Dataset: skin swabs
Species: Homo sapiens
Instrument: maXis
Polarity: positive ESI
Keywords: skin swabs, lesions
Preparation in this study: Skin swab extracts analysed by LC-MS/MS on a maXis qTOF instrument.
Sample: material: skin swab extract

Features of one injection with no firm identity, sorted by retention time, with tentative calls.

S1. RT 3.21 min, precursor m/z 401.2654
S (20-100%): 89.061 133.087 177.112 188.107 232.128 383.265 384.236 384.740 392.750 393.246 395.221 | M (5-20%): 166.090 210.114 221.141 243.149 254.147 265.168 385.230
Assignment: Ranked ion formulas (unconfirmed): C20H37N2O6+ 0.33. Losses from the precursor: NH3 to 384.236. Low-mass fragments fit 89.061 C4H9O2+. Commonly read as 89.061 (polyethylene glycol unit), though other structures fit.

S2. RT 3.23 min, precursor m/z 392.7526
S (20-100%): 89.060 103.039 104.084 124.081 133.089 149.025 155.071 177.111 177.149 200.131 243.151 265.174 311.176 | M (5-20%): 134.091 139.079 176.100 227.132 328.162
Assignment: Low-mass fragments fit 103.039 C4H7O3+, 89.060 C4H9O2+. Commonly read as 89.060 (polyethylene glycol unit), though other structures fit.

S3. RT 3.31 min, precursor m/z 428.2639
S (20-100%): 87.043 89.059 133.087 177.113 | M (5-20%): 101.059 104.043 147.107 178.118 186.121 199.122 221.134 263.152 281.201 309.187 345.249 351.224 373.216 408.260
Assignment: Low-mass fragments fit 89.059 C4H9O2+, 87.043 C4H7O2+. Commonly read as 89.059 (polyethylene glycol unit), though other structures fit.
